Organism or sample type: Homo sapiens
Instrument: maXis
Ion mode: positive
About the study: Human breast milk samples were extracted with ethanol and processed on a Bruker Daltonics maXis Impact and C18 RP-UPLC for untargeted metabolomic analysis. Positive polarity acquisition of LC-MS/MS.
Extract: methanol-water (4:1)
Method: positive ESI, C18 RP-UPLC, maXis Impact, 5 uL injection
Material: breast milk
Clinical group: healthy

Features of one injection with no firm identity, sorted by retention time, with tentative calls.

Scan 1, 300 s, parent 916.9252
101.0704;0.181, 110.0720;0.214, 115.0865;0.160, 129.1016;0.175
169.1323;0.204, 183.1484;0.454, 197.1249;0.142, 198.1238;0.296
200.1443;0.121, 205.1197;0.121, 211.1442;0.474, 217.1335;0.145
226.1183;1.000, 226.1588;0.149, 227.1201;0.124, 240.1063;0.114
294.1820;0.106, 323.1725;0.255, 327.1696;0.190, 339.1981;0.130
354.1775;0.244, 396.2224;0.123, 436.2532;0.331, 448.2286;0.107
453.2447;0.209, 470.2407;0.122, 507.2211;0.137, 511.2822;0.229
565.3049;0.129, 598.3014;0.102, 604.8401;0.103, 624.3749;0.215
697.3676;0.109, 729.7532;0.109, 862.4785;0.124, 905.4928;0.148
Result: By mass alone: 115.0865 C5H11N2O+, 101.0704 C4H9N2O+. No confident formula. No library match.

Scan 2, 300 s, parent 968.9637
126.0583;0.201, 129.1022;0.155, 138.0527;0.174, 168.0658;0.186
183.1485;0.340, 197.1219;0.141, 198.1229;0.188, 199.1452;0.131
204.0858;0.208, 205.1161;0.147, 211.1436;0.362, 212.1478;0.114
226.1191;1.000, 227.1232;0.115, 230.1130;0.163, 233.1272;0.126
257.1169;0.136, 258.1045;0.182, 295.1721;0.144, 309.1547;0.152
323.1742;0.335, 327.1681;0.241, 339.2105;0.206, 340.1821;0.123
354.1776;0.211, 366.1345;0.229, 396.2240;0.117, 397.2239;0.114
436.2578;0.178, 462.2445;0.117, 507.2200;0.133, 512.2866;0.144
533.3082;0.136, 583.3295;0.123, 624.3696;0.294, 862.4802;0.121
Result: By mass alone: 168.0658 C8H10NO3+, 129.1022 C6H13N2O+. No confident formula. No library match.

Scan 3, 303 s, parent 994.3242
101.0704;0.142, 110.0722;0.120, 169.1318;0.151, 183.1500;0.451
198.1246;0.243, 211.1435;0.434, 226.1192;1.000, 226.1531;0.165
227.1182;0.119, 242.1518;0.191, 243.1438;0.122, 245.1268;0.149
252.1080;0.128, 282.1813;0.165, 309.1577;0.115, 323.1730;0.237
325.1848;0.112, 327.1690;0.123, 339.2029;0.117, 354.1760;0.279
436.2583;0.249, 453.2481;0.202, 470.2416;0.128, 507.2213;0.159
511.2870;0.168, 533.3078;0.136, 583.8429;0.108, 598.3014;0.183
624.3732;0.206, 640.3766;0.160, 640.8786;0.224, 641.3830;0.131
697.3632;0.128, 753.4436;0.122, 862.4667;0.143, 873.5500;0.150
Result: By mass alone: 101.0704 C4H9N2O+. No confident formula. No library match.

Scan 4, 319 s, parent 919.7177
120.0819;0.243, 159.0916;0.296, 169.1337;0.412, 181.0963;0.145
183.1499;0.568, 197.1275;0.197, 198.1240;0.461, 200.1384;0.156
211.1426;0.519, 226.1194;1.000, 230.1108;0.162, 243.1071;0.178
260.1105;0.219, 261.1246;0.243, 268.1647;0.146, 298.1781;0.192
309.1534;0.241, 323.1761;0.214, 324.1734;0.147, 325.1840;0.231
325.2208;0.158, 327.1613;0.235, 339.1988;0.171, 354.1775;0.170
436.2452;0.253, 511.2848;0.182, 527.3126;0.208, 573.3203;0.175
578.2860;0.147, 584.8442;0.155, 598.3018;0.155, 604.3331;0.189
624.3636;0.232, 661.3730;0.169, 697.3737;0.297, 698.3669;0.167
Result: By mass alone: 169.1337 C9H17N2O+, 159.0916 C10H11N2+. No confident formula. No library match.

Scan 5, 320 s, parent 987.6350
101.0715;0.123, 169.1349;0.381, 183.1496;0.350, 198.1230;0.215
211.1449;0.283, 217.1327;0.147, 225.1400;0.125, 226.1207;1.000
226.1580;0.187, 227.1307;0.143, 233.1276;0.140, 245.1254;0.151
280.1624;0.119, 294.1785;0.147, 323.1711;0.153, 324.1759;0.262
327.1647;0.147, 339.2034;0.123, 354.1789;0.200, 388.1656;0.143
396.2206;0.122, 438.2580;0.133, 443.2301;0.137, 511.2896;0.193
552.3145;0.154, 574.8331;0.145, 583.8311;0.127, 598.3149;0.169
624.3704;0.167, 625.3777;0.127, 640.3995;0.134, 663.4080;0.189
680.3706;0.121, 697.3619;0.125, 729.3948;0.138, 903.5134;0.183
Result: By mass alone: 101.0715 C4H9N2O+. No confident formula. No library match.
